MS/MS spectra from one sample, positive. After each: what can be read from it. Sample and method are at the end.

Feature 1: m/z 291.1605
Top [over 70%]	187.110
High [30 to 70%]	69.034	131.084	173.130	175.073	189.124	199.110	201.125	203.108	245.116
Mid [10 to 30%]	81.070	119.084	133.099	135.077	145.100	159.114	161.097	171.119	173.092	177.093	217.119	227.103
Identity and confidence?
Tentative composition C17H23O4+. Another ion of the same compound would help confirm this. Confidence 0.59. Retention 943 s.
Assigned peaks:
  245.116 = C15H17O3+ loss of C2H6O
  217.119 = C14H17O2+ loss of C3H6O2
  203.108 = C13H15O2+ loss of C4H8O2
  201.125 = C14H17O+ loss of C3H6O3
  199.110 = C14H15O+ loss of C3H8O3
  187.110 = C13H15O+
  161.097 = C11H13O+
  119.084 = C9H11+
  81.070 = C6H9+
  69.034 = C4H5O+

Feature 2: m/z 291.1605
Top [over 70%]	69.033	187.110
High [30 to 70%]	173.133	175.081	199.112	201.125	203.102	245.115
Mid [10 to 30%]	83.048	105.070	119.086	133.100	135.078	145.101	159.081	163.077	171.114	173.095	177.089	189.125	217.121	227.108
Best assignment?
Tentative composition C17H23O4+. Another ion of the same compound would help confirm this. Confidence 0.58. Retention 945 s.
Assigned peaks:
  245.115 = C15H17O3+ loss of C2H6O
  217.121 = C14H17O2+ loss of C3H6O2
  201.125 = C14H17O+ loss of C3H6O3
  199.112 = C14H15O+ loss of C3H8O3
  189.125 = C13H17O+
  187.110 = C13H15O+
  177.089 = C11H13O2+
  173.133 = C13H17+
  173.095 = C12H13O+
  159.081 = C11H11O+
  119.086 = C9H11+
  105.070 = C8H9+
  83.048 = C5H7O+
  69.033 = C4H5O+

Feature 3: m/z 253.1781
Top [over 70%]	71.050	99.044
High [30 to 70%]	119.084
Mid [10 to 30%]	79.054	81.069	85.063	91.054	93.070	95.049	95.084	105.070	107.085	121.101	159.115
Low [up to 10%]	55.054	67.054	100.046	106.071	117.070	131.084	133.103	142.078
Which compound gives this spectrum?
Likely formula C15H24O3 ([M+H]+, ion C15H25O3+). Confidence 0.79. Retention 928 s.
Assigned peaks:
  159.115 = C12H15+ loss of C3H10O3
  119.084 = C9H11+
  117.070 = C9H9+
  107.085 = C8H11+
  105.070 = C8H9+
  99.044 = C5H7O2+
  95.084 = C7H11+
  95.049 = C6H7O+
  93.070 = C7H9+
  91.054 = C7H7+
  85.063 = C5H9O+
  81.069 = C6H9+
  79.054 = C6H7+
  71.050 = C4H7O+
  67.054 = C5H7+
  55.054 = C4H7+

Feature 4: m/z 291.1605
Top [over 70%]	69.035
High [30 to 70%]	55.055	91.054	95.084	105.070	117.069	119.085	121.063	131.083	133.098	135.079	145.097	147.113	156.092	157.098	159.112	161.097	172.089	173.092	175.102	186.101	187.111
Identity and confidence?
Tentative composition C17H23O4+. Another ion of the same compound would help confirm this. Confidence 0.68. Retention 945 s.
Assigned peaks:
  187.111 = C13H15O+
  161.097 = C11H13O+
  135.079 = C9H11O+
  121.063 = C8H9O+
  119.085 = C9H11+
  117.069 = C9H9+
  105.070 = C8H9+
  95.084 = C7H11+
  91.054 = C7H7+
  55.055 = C4H7+

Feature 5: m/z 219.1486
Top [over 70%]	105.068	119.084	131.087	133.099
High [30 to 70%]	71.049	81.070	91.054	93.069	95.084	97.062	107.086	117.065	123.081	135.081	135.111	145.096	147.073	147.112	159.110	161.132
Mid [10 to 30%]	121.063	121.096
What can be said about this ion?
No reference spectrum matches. Formula: undetermined. Fragments with one fitting formula: 161.132 C12H17+, 123.081 C8H11O+, 107.086 C8H11+, 91.054 C7H7+, 81.070 C6H9+. Retention 931 s.

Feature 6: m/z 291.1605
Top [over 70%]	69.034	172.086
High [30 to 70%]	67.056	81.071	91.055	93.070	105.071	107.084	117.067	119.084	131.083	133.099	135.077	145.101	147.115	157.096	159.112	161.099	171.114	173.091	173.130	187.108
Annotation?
Tentative composition C17H23O4+. Another ion of the same compound would help confirm this. Retention 944 s.

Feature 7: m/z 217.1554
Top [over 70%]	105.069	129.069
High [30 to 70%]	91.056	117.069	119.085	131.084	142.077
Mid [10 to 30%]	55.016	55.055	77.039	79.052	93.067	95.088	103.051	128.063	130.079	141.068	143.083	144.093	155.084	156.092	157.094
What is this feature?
The ion is C15H21O+. A better scan would help confirm this. Confidence 0.96. Retention 930 s.
Assigned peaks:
  155.084 = C12H11+ loss of C3H10O
  119.085 = C9H11+ loss of C6H10O
  117.069 = C9H9+
  105.069 = C8H9+
  79.052 = C6H7+
  77.039 = C6H5+
  55.055 = C4H7+
  55.016 = C3H3O+

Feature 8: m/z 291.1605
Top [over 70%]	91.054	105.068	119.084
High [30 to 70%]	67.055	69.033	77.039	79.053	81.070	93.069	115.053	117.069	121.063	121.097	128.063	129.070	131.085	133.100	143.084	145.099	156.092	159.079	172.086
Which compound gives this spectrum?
Tentative composition C17H23O4+. Another ion of the same compound would help confirm this. Confidence 0.66. Retention 944 s.
Assigned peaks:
  159.079 = C11H11O+
  143.084 = C11H11+
  121.063 = C8H9O+
  119.084 = C9H11+
  117.069 = C9H9+
  115.053 = C9H7+
  105.068 = C8H9+
  93.069 = C7H9+
  91.054 = C7H7+
  81.070 = C6H9+
  79.053 = C6H7+
  77.039 = C6H5+
  69.033 = C4H5O+
  67.055 = C5H7+

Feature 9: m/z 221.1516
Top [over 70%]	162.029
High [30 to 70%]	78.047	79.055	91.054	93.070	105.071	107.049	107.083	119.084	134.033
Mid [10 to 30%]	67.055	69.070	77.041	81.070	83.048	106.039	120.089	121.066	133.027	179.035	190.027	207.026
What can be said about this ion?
The ion is C14H21O2+. A better scan would help confirm this. Some main peaks are unassigned, so the spectrum may be mixed. Retention 932 s.

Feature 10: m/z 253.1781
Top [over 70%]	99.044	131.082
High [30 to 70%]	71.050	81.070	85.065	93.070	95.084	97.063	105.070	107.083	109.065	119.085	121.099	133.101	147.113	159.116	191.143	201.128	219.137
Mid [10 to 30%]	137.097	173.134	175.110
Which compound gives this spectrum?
Likely formula C15H24O3 ([M+H]+, ion C15H25O3+). Confidence 0.82. Retention 937 s.
Assigned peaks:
  219.137 = C14H19O2+ loss of CH6O
  201.128 = C14H17O+ loss of CH8O2
  191.143 = C13H19O+ loss of C2H6O2
  175.110 = C12H15O+ loss of C3H10O2
  159.116 = C12H15+ loss of C3H10O3
  137.097 = C9H13O+
  119.085 = C9H11+
  109.065 = C7H9O+
  105.070 = C8H9+
  99.044 = C5H7O2+
  97.063 = C6H9O+
  95.084 = C7H11+
  93.070 = C7H9+
  85.065 = C5H9O+
  81.070 = C6H9+
  71.050 = C4H7O+

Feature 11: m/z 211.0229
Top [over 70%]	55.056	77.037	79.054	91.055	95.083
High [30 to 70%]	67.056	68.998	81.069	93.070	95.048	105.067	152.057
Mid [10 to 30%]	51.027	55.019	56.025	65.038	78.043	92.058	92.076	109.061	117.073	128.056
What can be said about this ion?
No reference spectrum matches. Formula: undetermined. Retention 930 s.

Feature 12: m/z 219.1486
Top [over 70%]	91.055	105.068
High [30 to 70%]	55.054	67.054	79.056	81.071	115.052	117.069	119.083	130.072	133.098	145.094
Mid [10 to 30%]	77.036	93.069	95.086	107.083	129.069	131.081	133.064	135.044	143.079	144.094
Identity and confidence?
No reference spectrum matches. Formula: undetermined. Fragments with one fitting formula: 117.069 C9H9+, 95.086 C7H11+, 81.071 C6H9+, 67.054 C5H7+, 55.054 C4H7+. Retention 931 s.

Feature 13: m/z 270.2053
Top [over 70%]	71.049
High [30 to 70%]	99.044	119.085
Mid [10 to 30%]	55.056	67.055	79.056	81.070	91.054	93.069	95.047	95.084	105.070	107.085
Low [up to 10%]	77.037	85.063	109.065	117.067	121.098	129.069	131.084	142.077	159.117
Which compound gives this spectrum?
Likely formula C15H24O3 ([M+NH4]+, ion C15H28NO3+). Confidence 0.80. Retention 927 s.
Assigned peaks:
  159.117 = C12H15+
  119.085 = C9H11+
  109.065 = C7H9O+
  107.085 = C8H11+
  105.070 = C8H9+
  99.044 = C5H7O2+
  95.084 = C7H11+
  93.069 = C7H9+
  91.054 = C7H7+
  85.063 = C5H9O+
  81.070 = C6H9+
  71.049 = C4H7O+
  67.055 = C5H7+

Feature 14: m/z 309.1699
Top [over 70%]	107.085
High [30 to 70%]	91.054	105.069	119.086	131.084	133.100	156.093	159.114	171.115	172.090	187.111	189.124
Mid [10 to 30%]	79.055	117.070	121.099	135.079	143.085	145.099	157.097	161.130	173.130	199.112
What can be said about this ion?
Likely formula C17H24O5 ([M+H]+, ion C17H25O5+). Class: Prenol lipids. A better scan would help confirm this. Confidence 0.89. Retention 942 s.
Assigned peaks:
  199.112 = C14H15O+
  187.111 = C13H15O+
  173.130 = C13H17+
  171.115 = C13H15+
  143.085 = C11H11+
  135.079 = C9H11O+
  119.086 = C9H11+
  117.070 = C9H9+
  107.085 = C8H11+
  105.069 = C8H9+
  91.054 = C7H7+
  79.055 = C6H7+

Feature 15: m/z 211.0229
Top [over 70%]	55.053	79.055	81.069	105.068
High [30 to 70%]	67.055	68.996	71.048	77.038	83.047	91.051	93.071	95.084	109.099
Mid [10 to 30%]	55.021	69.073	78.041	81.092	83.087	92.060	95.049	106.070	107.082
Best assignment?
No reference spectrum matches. Formula: undetermined. Retention 929 s.

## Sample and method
Sample origin: Sarcandra hainanensis
Mass spectrometer: 6520B Q-TOF LC/MS
Study design: UPLC-MS/MS profiling of a Sarcandra hainanensis plant extract to discover lindenane sesquiterpenoids. Runs differ only by the precursor m/z range acquired; there is no comparison between experimental groups.
This injection: material: plant extract
Study: UPLC-MS/MS data of Sarcandra hainanensis extract
Repository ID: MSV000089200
